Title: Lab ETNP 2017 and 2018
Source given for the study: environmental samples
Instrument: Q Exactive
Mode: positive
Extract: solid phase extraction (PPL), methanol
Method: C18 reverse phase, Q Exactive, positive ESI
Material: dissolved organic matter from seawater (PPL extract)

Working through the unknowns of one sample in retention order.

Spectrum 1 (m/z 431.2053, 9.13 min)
431.2056 100 C24H31O7+ precursor
399.1824 10
371.1865 10 C22H27O5+ (loss of C2H4O2)
237.1275 9 C17H17O+
413.1937 9
311.1648 8 C20H23O3+
279.1373 8 C19H19O2+
293.1542 8 C20H21O2+
339.1597 8 C21H23O4+ (loss of C3H8O3)
325.1794 7 C21H25O3+
283.1700 7 C19H23O2+
107.0855 7 C8H11+
353.1752 7 C22H25O4+ (loss of C2H6O3)
133.1012 7 C10H13+
311.1270 7 C19H19O4+
197.1331 7 C15H17+
185.1332 7 C14H17+
157.1016 6 C12H13+
307.1690 6 C21H23O2+
109.0648 6 C7H9O+
145.1013 6 C11H13+
311.2017 6
81.0702 6 C6H9+
382.1953 6
173.0966 6 C12H13O+
133.0647 6 C9H9O+
209.1325 6 C16H17+
195.1169 6 C15H15+
223.1120 6 C16H15O+
119.0858 6 C9H11+
123.0805 6 C8H11O+
105.0701 6 C8H9+
251.1426 5 C18H19O+
297.1490 5 C19H21O3+
229.1215 5 C15H17O2+
109.1013 5 C8H13+
What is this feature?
Best ion formula, uncertain: C24H31O7+. Confidence 0.53.

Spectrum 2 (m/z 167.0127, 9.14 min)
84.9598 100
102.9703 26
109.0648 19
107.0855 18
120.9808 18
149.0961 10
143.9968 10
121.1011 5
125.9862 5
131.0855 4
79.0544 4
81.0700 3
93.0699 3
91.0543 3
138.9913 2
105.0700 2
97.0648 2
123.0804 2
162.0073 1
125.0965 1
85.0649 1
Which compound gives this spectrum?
Probably not a sample metabolite as such: calcium adduct ion, CaC5H7N2O2+. Confidence 0.54.

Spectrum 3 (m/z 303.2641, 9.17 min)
226.1804 100 C13H24NO2+ (loss of C3H11NO)
258.2066 18 C14H28NO3+ (loss of C2H7N)
259.1909 11
180.1749 10
163.1482 9 C12H19+
243.1383 6
173.1327 6
181.1587 5
257.1539 5
285.1487 4
95.0855 4 C7H11+
81.0702 4
107.0857 3
171.1169 3
197.1329 3
285.1849 3
211.1118 3
243.1017 3
225.1277 3
187.1115 3
183.1168 3
198.1845 3
215.1068 2
208.1698 2
229.1224 2
215.1434 2
201.0908 2
121.1012 2
157.1017 2
169.1010 2
239.1429 2
97.1013 2
109.1012 2
159.1171 2
173.0964 2
211.1480 2
What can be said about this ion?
Best ion formula, uncertain: C16H35N2O3+. Confidence 0.60.

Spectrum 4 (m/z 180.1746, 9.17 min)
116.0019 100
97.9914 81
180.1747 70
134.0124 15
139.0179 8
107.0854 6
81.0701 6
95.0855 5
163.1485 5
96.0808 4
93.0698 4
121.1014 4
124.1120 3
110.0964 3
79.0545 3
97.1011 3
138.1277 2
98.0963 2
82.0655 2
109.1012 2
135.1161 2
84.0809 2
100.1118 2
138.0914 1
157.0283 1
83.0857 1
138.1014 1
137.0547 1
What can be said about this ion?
The ion is C12H22N+. This scan alone may not settle the call. Much of the strong signal is not assigned to this ion.

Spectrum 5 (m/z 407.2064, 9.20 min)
407.2063 100 C22H31O7+ precursor
297.1490 59 C19H21O3+
329.1750 57 C20H25O4+ (loss of C2H6O3)
315.1591 48 C19H23O4+ (loss of C3H8O3)
255.1378 48 C17H19O2+
357.1693 47 C21H25O5+ (loss of CH6O2)
375.1831 45
241.1225 41 C16H17O2+
347.1862 38 C20H27O5+ (loss of C2H4O2)
227.1072 36 C15H15O2+
375.1392 35
269.1522 34
301.1439 33 C18H21O4+
287.1640 33 C18H23O3+
283.1674 33
311.1644 33 C20H23O3+ (loss of C2H8O4)
269.1184 32
187.1121 31 C13H15O+
107.0856 31 C8H11+
301.1805 30 C19H25O3+
283.1331 30
297.1127 30
171.1171 29 C13H15+
213.1279 29 C15H17O+
119.0859 29 C9H11+
213.0912 27 C14H13O2+
157.1006 27 C12H13+
273.1471 27
173.0959 26 C12H13O+
389.1998 26
329.1379 26 C19H21O5+ (loss of C3H10O2)
251.1430 26
347.1480 26 C19H23O6+ (loss of C3H8O)
209.1324 26 C16H17+
259.1329 26 C16H19O3+
159.0806 25 C11H11O+
Which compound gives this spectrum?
Likely formula C22H30O7 ([M+H]+, ion C22H31O7+). Confidence 0.83.

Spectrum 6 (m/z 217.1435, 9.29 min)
125.0961 100 C8H13O+ (loss of C3H8O3)
97.1012 72 C7H13+
203.1277 55 C10H19O4+ (loss of CH2)
107.0855 30 C8H11+
135.0804 23 C9H11O+ (loss of C2H10O3)
83.0856 19 C6H11+
153.0910 18 C9H13O2+ (loss of C2H8O2)
157.1223 9 C9H17O2+ (*CCCCCCCC(=O)OC)
93.0699 8 C7H9+
79.0544 7 C6H7+
81.0700 6 C6H9+
171.1014 4 C9H15O3+ (loss of C2H6O)
149.1326 3
111.0804 3
185.1171 3
143.1067 2
109.1012 2
117.0698 2
167.1430 2
83.0494 1
91.0543 1
171.1168 1
157.1028 1
What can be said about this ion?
Likely Dimethyl azelate, COC(=O)CCCCCCCC(=O)OC (C11H20O4, [M+H]+). Confidence 0.71.
Candidates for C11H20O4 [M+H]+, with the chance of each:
Dimethyl azelate, COC(=O)CCCCCCCC(=O)OC, p=0.71
10-Methoxy-10-oxodecanoic acid, COC(=O)CCCCCCCCC(=O)O, p=0.04
none of these, p=0.25

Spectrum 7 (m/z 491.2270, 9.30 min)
491.2282 100 C26H35O9+ precursor
121.1013 12 C9H13+
119.0858 11 C9H11+
95.0856 11 C7H11+
107.0857 10 C8H11+
321.1480 10
189.0911 9 C12H13O2+
459.2026 9 C25H31O8+ (loss of CH4O)
159.0809 9 C11H11O+
157.1012 8 C12H13+
147.0807 8 C10H11O+
81.0701 8 C6H9+
311.1648 8 C20H23O3+
93.0700 8 C7H9+
199.1124 8 C14H15O+
381.1700 7 C23H25O5+
191.1073 7 C12H15O2+
109.1011 7 C8H13+
123.0809 7 C8H11O+
413.1945 7 C24H29O6+ (loss of C2H6O3)
133.1013 7 C10H13+
135.0806 7 C9H11O+
173.0964 7 C12H13O+
197.0966 7 C14H13O+
147.1172 6 C11H15+
131.0855 6 C10H11+
353.1371 6
353.1759 6 C22H25O4+
121.0651 6 C8H9O+
263.1437 6 C19H19O+
201.1283 6 C14H17O+
339.1594 6 C21H23O4+
207.1180 6
185.1326 6 C14H17+
367.1922 6
325.1800 6 C21H25O3+
Which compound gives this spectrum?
Best ion formula, uncertain: C26H35O9+. Confidence 0.81.
Candidates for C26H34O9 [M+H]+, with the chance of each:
4-Ketoretinoic acid glucuronide, CC(C=CC1=C(C)C(=O)CCC1(C)C)=CC=CC(C)=CC(=O)OC1OC(C(=O)O)C(O)C(O)C1O, p=0.14
4-Oxo-9-cis-retinoyl-beta-glucuronide, CC(C=CC1=C(C)CCC(=O)C1(C)C)=CC=CC(C)=CC(=O)OC1OC(C(=O)O)C(O)C(O)C1O, p=0.07
none of these, p=0.79

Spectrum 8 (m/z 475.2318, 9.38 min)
475.2347 100 C26H35O8+ precursor
119.0856 27 C9H11+
107.0856 27 C8H11+
133.1014 25 C10H13+
121.1014 25 C9H13+
157.1015 24 C12H13+
145.1014 24 C11H13+
173.0962 23 C12H13O+
109.1013 20 C8H13+
135.0807 20 C9H11O+
323.1641 19 C21H23O3+
213.1274 19 C15H17O+
95.0856 18 C7H11+
211.1114 18 C15H15O+
197.0959 18 C14H13O+
337.1796 18 C22H25O3+
159.1170 18 C12H15+
191.1065 17 C12H15O2+
281.1537 17 C19H21O2+
93.0701 17 C7H9+
159.0803 17 C11H11O+
131.0856 17 C10H11+
187.1123 17 C13H15O+
309.1478 17 C20H21O3+
277.1587 16 C20H21O+
163.0751 16 C10H11O2+
209.1327 16 C16H17+
397.2022 16 C24H29O5+ (loss of C2H6O3)
295.1329 16 C19H19O3+
383.1860 16 C23H27O5+ (loss of C3H8O3)
189.0907 15 C12H13O2+
183.0804 15 C13H11O+
203.1070 15 C13H15O2+
109.0648 15 C7H9O+
123.0804 15 C8H11O+
201.0905 15 C13H13O2+
Which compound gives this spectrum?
Best ion formula, uncertain: C26H35O8+. Confidence 0.90.

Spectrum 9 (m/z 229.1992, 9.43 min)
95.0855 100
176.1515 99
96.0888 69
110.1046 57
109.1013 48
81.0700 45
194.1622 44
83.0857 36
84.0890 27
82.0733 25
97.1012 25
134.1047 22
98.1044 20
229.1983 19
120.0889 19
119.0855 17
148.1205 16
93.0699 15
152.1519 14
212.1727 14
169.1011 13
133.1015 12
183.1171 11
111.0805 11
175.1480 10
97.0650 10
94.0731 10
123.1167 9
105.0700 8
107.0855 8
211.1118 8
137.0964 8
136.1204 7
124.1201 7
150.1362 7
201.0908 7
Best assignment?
The ion is C13H26NO2+. What was isolated is the M+1 isotope of that ion.

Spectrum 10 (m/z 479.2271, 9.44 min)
447.3182 100
479.2288 94 C25H35O9+ precursor
121.1012 22 C9H13+
109.0648 20 C7H9O+
165.0911 20 C10H13O2+
119.0857 19 C9H11+
123.0805 19 C8H11O+
173.0967 19 C12H13O+
107.0857 19 C8H11+
133.1012 18 C10H13+
191.1065 18 C12H15O2+
241.1231 18 C16H17O2+
447.2027 17 C24H31O8+ (loss of CH4O)
95.0854 17 C7H11+
171.1170 17 C13H15+
105.0701 17 C8H9+
369.1688 17 C22H25O5+
299.1291 17
401.1973 17
209.1328 16 C16H17+
323.1626 16
109.1014 16 C8H13+
309.1487 16
183.1171 16 C14H15+
175.1117 15 C12H15O+
253.1222 15 C17H17O2+
327.1589 15 C20H23O4+
145.1014 15 C11H13+
187.1116 15 C13H15O+
157.1014 15 C12H13+
211.1111 15 C15H15O+
217.1228 15 C14H17O2+
177.0914 15 C11H13O2+
159.1173 15 C12H15+
93.0701 15 C7H9+
161.0965 15 C11H13O+
Identity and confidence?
Best ion formula, uncertain: C25H35O9+. Confidence 0.64.
Candidates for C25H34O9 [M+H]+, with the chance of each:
C=C1C2=CC(=O)OC2(OC)CC2C1C(O)C(OC(C)=O)C1(O)C(C)(C)CCC(OC(C)=O)C21C, p=0.09
COC(=O)OC1CCC2(C)C(=CC(C(=O)OC)C3C4CCC(=O)C4(C)CC(OC(=O)OC)C32)C1, p=0.05
CC12CCC(=O)C=C1CCC1C2C(O)CC2(C)C1CCC2(O)C(=O)C(O)C(CC(=O)O)C(=O)O, p=0.04
none of these, p=0.82

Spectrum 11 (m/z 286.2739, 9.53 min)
268.2635 100 C17H34NO+ (loss of H2O)
286.2745 35 C17H36NO2+ precursor
100.0738 13
254.2480 6 C16H32NO+ (loss of CH4O)
86.0583 5
269.1749 4
100.0810 2
209.1532 2
118.0843 1
86.0642 1
226.2535 1
109.0992 1
What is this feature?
The ion is C17H36NO2+. This scan alone may not settle the call. Confidence 0.98.

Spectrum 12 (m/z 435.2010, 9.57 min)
435.1992 100 C23H31O8+ precursor
403.1703 15
297.1484 15 C19H21O3+
283.1331 12 C18H19O3+
315.1595 12 C19H23O4+
357.1679 12
385.2032 12
157.1011 12 C12H13+
133.1012 11 C10H13+
325.1429 11 C20H21O4+
343.1541 11 C20H23O5+ (loss of C3H8O3)
237.1284 10
171.1171 10 C13H15+
107.0854 10 C8H11+
183.1168 10 C14H15+
265.1223 10
145.1016 10 C11H13+
325.1797 10 C21H25O3+
241.1231 10 C16H17O2+
269.1562 10
173.0967 10 C12H13O+
95.0857 9 C7H11+
159.1170 9 C12H15+
185.1326 9 C14H17+
175.1118 9 C12H15O+
215.1066 9 C14H15O2+
199.1118 9 C14H15O+
417.2297 9
343.1918 9
283.1693 9 C19H23O2+
209.1328 9 C16H17+
119.0859 9 C9H11+
161.0959 9 C11H13O+
121.1013 9 C9H13+
255.1386 8 C17H19O2+
109.0648 8 C7H9O+
Best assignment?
The ion is C23H31O8+. Confidence 0.97.

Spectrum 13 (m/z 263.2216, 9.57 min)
89.0597 100
151.0965 21 C6H15O4+
133.0859 18
203.1066 8
107.0702 5 C4H11O3+
189.0911 4
231.1016 4
245.1538 4
175.1113 4
119.0854 3
203.1436 3
231.1363 3
161.0964 3
217.1592 3
185.1326 3
157.1015 3
159.1173 3
147.1169 3
133.1013 2
185.0960 2
189.1276 2
107.0855 2
147.0805 2
143.0856 2
175.1484 2
113.1325 2
130.0863 2
95.0856 2
171.1163 2
217.1224 2
245.1174 2
203.1795 2
121.0650 2
135.0807 2
207.1012 2
81.0703 1
Annotation?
Tentatively 2-[2-(2-octoxyethoxy)ethoxy]ethanol, CCCCCCCCOCCOCCOCCO or a related isomer (C14H30O4, [M+H]+). Confidence 0.51.
Candidates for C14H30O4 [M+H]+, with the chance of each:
2-[2-(2-octoxyethoxy)ethoxy]ethanol, CCCCCCCCOCCOCCOCCO, p=0.20
none of these, p=0.80

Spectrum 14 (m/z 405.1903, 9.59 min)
405.1884 100 C22H29O7+ precursor
313.1436 21 C19H21O4+ (loss of C3H8O3)
253.1229 20 C17H17O2+
345.1692 19 C20H25O5+ (loss of C2H4O2)
387.2204 18
327.1906 18
267.1380 17 C18H19O2+
373.1610 17
327.1586 16 C20H23O4+ (loss of C2H6O3)
225.1278 16 C16H17O+
373.2055 15
285.1486 15 C18H21O3+
313.1802 15 C20H25O3+ (loss of C2H4O4)
299.1638 14 C19H23O3+
295.1325 14 C19H19O3+
355.1923 14
239.1439 13 C17H19O+
107.0854 13 C8H11+
183.1172 12 C14H15+
211.1129 12
197.1322 12 C15H17+
171.1168 11 C13H15+
121.1011 11 C9H13+
271.1330 11 C17H19O3+
355.1513 11
159.1172 11 C12H15+
281.1538 11 C19H21O2+
243.1386 11 C16H19O2+
213.1280 11 C15H17O+
271.1689 10 C18H23O2+
119.0855 10 C9H11+
145.1011 10 C11H13+
187.1117 10 C13H15O+
253.1585 10 C18H21O+
295.1689 10 C20H23O2+
257.1552 10
Annotation?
Likely formula C22H28O7 ([M+H]+, ion C22H29O7+). Confidence 0.78.

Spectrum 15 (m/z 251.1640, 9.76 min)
251.1641 100 C15H23O3+ precursor
195.1015 81 C11H15O3+ (loss of C4H8)
139.0389 13 C7H7O3+
191.1067 5 C12H15O2+ (loss of C3H8O)
205.1222 5 C13H17O2+ (loss of C2H6O)
219.1387 4 C14H19O2+ (loss of CH4O)
159.1167 4 C12H15+ (loss of C3H8O3)
233.1547 4
191.1434 3 C13H19O+ (loss of C2H4O2)
177.0911 3 C11H13O2+ (loss of C4H10O)
107.0855 3 C8H11+
81.0701 3
95.0854 3
119.0856 3
109.1010 3
121.1012 3
173.1322 3
149.0955 3
131.0854 3
133.1012 2
177.1273 2
93.0698 2
233.1896 2
145.1013 2
163.1117 2
149.1324 2
135.1166 2
210.1848 2
95.0491 2
97.0646 2
135.0809 2
173.0959 2
175.1483 2
219.1019 2
123.1168 2
105.0697 2
Annotation?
[M+H]+ of C15H22O3; best candidate, uncertain: 3,5-Di-Tert-Butyl-4-Hydroxybenzoic Acid, CC(C)(C)c1cc(C(=O)O)cc(C(C)(C)C)c1O. Likely class: Benzene and substituted derivatives. Confidence 0.52.
Candidates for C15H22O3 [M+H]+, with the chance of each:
3,5-Di-Tert-Butyl-4-Hydroxybenzoic Acid, CC(C)(C)c1cc(C(=O)O)cc(C(C)(C)C)c1O, p=0.52
none of these, p=0.48

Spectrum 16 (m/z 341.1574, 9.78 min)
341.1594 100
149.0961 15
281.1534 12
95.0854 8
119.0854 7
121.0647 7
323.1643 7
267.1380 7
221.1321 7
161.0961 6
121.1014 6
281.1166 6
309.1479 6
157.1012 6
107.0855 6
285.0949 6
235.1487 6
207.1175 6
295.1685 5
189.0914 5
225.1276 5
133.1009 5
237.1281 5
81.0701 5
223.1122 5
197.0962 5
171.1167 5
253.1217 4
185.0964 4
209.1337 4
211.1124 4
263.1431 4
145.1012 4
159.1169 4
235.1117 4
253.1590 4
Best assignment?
Ranked ion formulas (unconfirmed): C21H25O2S+ (score 0.26, explains 85%). Losses from the precursor: C4H8 to 285.0949. By mass alone: 171.1167 C13H15+, 159.1169 C12H15+, 157.1012 C12H13+, 149.0961 C10H13O+, 145.1012 C11H13+, 133.1009 C10H13+, 121.1014 C9H13+, 121.0647 C8H9O+, 119.0854 C9H11+, 107.0855 C8H11+, 95.0854 C7H11+, 81.0701 C6H9+.
